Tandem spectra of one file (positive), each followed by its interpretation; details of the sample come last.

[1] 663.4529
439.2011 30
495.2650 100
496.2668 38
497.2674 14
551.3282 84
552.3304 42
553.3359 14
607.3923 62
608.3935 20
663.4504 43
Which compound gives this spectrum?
Mass differences fit C4H8 to 607.3923. [M+H]+ of C42H63O4P, probably Tris(2,4-di-tert-butylphenyl)phosphate, CC(C)(C)c1ccc(OP(=O)(Oc2ccc(C(C)(C)C)cc2C(C)(C)C)Oc2ccc(C(C)(C)C)cc2C(C)(C)C)c(C(C)(C)C)c1. Confidence 0.80. Retention time: 10.0 min.
Ranked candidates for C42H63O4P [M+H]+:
Tris(2,4-di-tert-butylphenyl)phosphate, CC(C)(C)c1ccc(OP(=O)(Oc2ccc(C(C)(C)C)cc2C(C)(C)C)Oc2ccc(C(C)(C)C)cc2C(C)(C)C)c(C(C)(C)C)c1 0.80
other 0.20

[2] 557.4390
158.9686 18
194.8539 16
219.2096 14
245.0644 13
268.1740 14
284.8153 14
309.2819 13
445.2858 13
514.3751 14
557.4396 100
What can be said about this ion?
Ion formula probably C30H62NaO7+. This ion alone may not settle the call. Some main peaks are unassigned, so the spectrum may be mixed. Retention time: 10.2 min.

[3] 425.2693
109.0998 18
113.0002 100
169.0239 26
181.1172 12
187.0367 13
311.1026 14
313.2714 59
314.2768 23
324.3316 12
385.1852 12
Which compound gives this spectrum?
By mass alone: 169.0239 C6H5N2O4+. Retention time: 7.7 min.

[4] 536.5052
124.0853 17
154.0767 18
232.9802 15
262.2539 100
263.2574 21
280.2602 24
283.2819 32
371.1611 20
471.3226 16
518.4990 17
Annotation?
Ion formula probably C34H66NO3+. This scan alone may not settle the call. Some main peaks are unassigned, so the spectrum may be mixed. Retention time: 11.6 min.

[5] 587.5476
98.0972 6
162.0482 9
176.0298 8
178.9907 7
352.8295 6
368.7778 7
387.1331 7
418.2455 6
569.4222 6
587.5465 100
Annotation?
Ion formula probably C36H72N2NaO2+. This ion alone may not settle the call. Retention time: 10.9 min.

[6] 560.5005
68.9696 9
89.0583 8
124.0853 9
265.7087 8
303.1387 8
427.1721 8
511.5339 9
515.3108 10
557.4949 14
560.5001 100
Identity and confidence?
Composition C34H67NNaO3+; not identified further. This ion alone may not settle the call. Retention time: 12.8 min.

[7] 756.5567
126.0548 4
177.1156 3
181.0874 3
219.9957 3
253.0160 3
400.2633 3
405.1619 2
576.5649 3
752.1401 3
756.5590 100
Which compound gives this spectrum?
Ion formula probably C42H79NO8P+. This scan alone may not settle the call. Retention time: 10.2 min.

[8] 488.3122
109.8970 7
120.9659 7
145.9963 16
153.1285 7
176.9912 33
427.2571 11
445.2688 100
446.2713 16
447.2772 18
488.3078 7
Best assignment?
Tentatively the lipid LPE O-18:1 (C23H48NO6P, [M+Na]+). Confidence 0.60. Retention time: 7.6 min.

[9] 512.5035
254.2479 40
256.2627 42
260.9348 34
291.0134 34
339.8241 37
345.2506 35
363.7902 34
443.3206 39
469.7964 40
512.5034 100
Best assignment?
Ion formula probably C32H66NO3+. Some main peaks are unassigned, so the spectrum may be mixed. Retention time: 12.5 min.

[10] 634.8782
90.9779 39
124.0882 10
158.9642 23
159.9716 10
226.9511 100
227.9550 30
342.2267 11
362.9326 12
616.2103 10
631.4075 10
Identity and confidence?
Reads as inorganic or metal-containing ion. This scan alone may not settle the call. Confidence 0.78. Retention time: 13.2 min.

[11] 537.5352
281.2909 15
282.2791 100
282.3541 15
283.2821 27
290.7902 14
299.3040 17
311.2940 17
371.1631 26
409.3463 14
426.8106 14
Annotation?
Ion formula probably C34H69N2O2+. Some main peaks are unassigned, so the spectrum may be mixed. Retention time: 10.7 min.

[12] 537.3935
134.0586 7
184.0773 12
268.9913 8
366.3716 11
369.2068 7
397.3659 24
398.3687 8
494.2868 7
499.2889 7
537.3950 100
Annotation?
Ion formula probably C35H53O4+. This scan alone may not settle the call. Retention time: 9.0 min.

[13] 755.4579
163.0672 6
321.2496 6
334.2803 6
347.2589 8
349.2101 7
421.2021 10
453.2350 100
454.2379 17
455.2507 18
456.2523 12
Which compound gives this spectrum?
Ion formula probably C40H60N8NaO5+. Confidence 0.58. Retention time: 8.2 min.

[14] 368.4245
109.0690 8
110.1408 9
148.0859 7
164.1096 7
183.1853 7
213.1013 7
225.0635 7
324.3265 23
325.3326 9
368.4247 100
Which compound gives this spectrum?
Ion formula probably C25H54N+. Retention time: 12.5 min.

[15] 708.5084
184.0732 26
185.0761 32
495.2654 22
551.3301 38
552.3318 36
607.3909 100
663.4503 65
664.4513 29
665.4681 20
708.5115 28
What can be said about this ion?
Mass differences fit C2H7N to 663.4503. Ion formula probably C49H67NNaO+. This scan alone may not settle the call. Retention time: 9.9 min.

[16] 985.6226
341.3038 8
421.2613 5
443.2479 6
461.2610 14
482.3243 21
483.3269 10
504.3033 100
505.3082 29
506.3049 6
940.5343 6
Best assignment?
Ion formula probably C46H96N2NaO14P2+. Confidence 0.78. Retention time: 7.4 min.

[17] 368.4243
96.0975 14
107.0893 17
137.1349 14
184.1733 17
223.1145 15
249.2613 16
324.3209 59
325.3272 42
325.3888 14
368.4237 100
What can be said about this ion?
Ion formula probably C25H54N+. Some main peaks are unassigned, so the spectrum may be mixed. Retention time: 9.8 min.

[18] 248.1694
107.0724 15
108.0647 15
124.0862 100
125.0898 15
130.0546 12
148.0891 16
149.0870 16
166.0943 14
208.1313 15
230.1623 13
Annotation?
Not annotated. Retention time: 13.2 min.

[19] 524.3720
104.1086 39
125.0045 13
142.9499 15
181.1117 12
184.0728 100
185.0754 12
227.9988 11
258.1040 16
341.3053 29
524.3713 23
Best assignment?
Composition C26H55NO7P+; not identified further. Retention time: 8.0 min.

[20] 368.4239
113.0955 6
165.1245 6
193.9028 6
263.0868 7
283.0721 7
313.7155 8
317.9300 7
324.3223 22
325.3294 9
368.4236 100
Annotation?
Ion formula probably C25H54N+. This scan alone may not settle the call. Retention time: 10.4 min.

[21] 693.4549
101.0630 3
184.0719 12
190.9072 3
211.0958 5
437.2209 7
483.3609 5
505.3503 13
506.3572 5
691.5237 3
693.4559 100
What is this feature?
Unknown. Retention time: 9.7 min.

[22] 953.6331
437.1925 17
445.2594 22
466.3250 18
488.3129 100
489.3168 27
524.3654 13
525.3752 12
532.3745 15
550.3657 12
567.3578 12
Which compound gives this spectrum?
Ion formula probably C46H96N2NaO12P2+. This ion alone may not settle the call. Confidence 0.56. Retention time: 7.7 min.

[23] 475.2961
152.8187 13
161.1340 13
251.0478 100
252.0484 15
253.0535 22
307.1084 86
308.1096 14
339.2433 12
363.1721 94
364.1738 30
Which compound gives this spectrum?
Ion C28H44O4P+, likely [M+H]+ of C28H43O4P; structure open. Likely class: Organic phosphoric acids and derivatives. Confidence 0.70. Retention time: 8.7 min.
Ranked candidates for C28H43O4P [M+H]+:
CC(C)(C)CC(C)(C)c1ccc(OP(=O)(O)Oc2ccc(C(C)(C)CC(C)(C)C)cc2)cc1 0.22
bis(4-tert-butylphenyl) 2-ethylhexyl phosphate, CCCCC(CC)COP(=O)(Oc1ccc(C(C)(C)C)cc1)Oc1ccc(C(C)(C)C)cc1 0.14
bis(2,4-ditert-butylphenyl) hydrogen phosphate, CC(C)(C)c1ccc(OP(=O)(O)Oc2ccc(C(C)(C)C)cc2C(C)(C)C)c(C(C)(C)C)c1 0.07
2-hexyldecyl diphenyl phosphate, CCCCCCCCC(CCCCCC)COP(=O)(Oc1ccccc1)Oc1ccccc1 0.06
other 0.51

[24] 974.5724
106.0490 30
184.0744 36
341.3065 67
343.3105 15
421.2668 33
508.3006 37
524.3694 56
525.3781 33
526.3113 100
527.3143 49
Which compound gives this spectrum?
By mass alone: 106.0490 C3H8NO3+. Retention time: 7.4 min.

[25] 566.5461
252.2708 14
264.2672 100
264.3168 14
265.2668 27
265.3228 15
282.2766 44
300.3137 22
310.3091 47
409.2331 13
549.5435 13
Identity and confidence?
Ion formula probably C36H72NO3+. This scan alone may not settle the call. Some main peaks are unassigned, so the spectrum may be mixed. Retention time: 11.5 min.

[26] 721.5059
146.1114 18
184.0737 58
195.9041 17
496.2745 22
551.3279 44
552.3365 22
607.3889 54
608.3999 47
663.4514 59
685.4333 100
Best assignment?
Ion formula probably C44H70N2O4P+. This ion alone may not settle the call. Retention time: 10.0 min.

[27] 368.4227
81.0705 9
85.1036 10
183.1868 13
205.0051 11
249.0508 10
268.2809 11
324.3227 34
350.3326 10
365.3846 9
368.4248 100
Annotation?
Ion formula probably C25H54N+. This scan alone may not settle the call. Retention time: 9.3 min.

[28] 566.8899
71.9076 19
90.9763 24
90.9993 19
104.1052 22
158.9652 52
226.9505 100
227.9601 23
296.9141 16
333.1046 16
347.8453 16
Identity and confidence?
Reads as inorganic or metal-containing ion. This scan alone may not settle the call. Confidence 0.61. Retention time: 13.2 min.

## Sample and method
Organism or sample type: Mus musculus
Mass spectrometer: maXis
Preparation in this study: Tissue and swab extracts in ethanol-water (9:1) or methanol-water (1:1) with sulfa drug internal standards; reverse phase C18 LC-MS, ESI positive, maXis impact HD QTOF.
This injection: health: healthy; sex: female; method: extraction ethanol-water (9:1); C18 positive ESI; extract: ethanol-water (9:1); genotype: specific pathogen free
Project: 3D Germ Free and Specific Pathogen Free Mice
